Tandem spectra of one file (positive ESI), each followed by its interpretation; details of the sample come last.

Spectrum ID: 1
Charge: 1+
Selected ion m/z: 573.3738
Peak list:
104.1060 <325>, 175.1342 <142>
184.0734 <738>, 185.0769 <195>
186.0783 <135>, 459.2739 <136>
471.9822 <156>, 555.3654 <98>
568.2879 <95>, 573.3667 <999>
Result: Likely the lipid LPC 22:4 (C30H54NO7P, [M+H]+). The selected precursor is its M+1 isotope peak. (p = 0.74). RT 5.9 min.

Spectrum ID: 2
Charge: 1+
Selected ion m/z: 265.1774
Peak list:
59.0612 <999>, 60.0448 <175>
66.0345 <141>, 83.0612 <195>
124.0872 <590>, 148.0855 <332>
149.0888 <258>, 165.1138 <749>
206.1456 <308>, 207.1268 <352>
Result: Low-mass fragments fit 165.1138 C8H13N4+, 124.0872 C6H10N3+, 60.0448 C2H6NO+. No confident formula. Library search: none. RT 6.6 min.

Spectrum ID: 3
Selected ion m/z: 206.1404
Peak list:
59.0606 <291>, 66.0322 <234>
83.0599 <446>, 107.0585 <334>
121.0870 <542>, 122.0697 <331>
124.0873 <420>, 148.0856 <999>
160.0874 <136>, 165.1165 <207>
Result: Ion formula probably C10H16N5+. The call may need more than this one scan. RT 6.7 min.

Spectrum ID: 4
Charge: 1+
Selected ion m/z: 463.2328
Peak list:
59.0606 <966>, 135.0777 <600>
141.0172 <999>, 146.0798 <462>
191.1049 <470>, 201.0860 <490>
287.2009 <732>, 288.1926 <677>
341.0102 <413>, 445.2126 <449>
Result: Precursor loses C6H8O6 to 287.2009. Low-mass fragments fit 59.0606 C2H7N2+. No confident formula. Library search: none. RT 6.4 min.

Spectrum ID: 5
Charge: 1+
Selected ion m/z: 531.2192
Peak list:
45.0329 <68> [C2H5O+], 45.0457 <43>
46.0475 <43>, 137.0567 <52> [C6H10NaO2+]
139.0149 <39>, 309.1826 <80> [C19H26NaO2+]
355.1866 <260> [C20H28NaO4+], 473.1320 <41>
485.2131 <49> [C25H34NaO8+ (loss of CH2O2)], 531.2210 <999> [precursor]
Result: Ion formula probably C26H36NaO10+. (p = 0.79). RT 6.3 min.

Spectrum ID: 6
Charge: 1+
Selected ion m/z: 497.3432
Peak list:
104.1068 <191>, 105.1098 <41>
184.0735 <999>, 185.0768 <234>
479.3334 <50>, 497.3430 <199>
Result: Ion formula probably C24H51NO7P+. The selected precursor is its M+1 isotope peak. (p = 0.73). RT 5.7 min.

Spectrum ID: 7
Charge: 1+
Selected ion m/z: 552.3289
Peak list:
42.0346 <123> [C2H4N+], 87.0427 <105>
104.1072 <999> [C5H14NO+], 123.0788 <74>
125.0004 <146> [C2H6O4P+], 184.0729 <533> [C5H15NO4P+]
452.2453 <87>, 534.3197 <302> [C26H49NO8P+ (loss of H2O)]
535.3172 <120>, 552.3301 <683> [precursor]
Result: A weak lead: LPC 18:2;O2, C26H50NO9P, [M+H]+. (p = 0.86). RT 6.8 min.

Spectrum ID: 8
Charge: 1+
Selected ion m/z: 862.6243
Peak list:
264.2664 <136>, 502.5034 <51>
520.5075 <999> [C34H66NO2+], 521.5142 <111>
538.5216 <58>, 844.6121 <440> [C46H86NO12+ (loss of H2O)]
845.6239 <109> [C46H87NO12+•]
Result: A weak lead: Hex2Cer 34:1;O2, C46H87NO13, [M+H]+. (p = 0.64). RT 5.6 min.

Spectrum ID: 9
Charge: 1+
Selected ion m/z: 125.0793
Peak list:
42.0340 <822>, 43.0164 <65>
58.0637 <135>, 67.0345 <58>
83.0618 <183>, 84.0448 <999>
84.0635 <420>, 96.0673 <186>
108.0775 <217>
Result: Low-mass fragments fit 42.0340 C2H4N+. No confident formula. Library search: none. RT 6.6 min.

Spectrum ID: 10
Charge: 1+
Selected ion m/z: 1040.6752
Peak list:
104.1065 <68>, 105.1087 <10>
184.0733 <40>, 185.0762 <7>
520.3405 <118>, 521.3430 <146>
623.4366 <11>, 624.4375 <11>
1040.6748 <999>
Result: Ion formula probably C52H101N2O14P2+. The selected precursor is its M+1 isotope peak. RT 6.0 min.

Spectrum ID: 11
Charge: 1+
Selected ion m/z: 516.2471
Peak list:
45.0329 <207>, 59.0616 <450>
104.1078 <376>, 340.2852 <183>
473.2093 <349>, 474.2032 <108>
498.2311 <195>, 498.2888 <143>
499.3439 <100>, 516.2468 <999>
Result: Low-mass fragments fit 45.0329 C2H5O+. No confident formula. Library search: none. RT 6.6 min.

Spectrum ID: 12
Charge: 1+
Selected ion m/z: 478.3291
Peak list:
40.9602 <16>, 86.0962 <191> [C5H12N+]
124.9966 <22>, 163.0123 <51>
175.1092 <28>, 175.1483 <36> [C13H19+]
181.0212 <21>, 319.2666 <22>
419.2571 <48> [C21H40O6P+ (loss of C3H9N)], 478.3289 <999> [precursor]
Result: Ion formula probably C24H49NO6P+. Another ion of the same compound would help confirm this. (p = 0.56). RT 6.0 min.

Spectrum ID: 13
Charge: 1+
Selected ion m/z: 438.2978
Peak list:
44.0500 <999> [C2H6N+], 45.0339 <213> [C2H5O+]
59.0601 <312>, 89.0589 <251>
133.0856 <199>, 239.1475 <198>
266.2825 <597>, 284.2949 <445> [C18H38NO+]
420.2883 <136> [C21H43NO5P+ (loss of H2O)], 438.2950 <329> [precursor]
Result: A weak lead: LPE O-16:1, C21H44NO6P, [M+H]+. (p = 0.69). RT 6.3 min.

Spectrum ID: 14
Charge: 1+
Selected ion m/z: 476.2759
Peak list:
44.0499 <476> [C2H6N+], 45.0329 <111> [C2H5O+]
59.0605 <275>, 62.0600 <281> [C2H8NO+]
165.1248 <150> [C9H18NaO+], 335.2574 <253>
415.2257 <141>, 433.2308 <999> [C19H39NaO7P+ (loss of C2H5N)]
434.2364 <185>, 476.2712 <263> [precursor]
Result: Ion formula probably C21H44NNaO7P+. (p = 0.82). RT 6.6 min.

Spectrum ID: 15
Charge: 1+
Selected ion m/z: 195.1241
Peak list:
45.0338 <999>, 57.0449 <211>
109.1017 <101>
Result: Formula candidates: C9H15N4O+, score 0.76. If C9H15N4O+: assigned ions: 57.0449 C2H5N2+, 45.0338 C2H5O+. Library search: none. RT 6.4 min.

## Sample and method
Organism: Homo sapiens
Mass spectrometer: 6545 Q-TOF LC/MS
Dose: 2 uL injection
Project: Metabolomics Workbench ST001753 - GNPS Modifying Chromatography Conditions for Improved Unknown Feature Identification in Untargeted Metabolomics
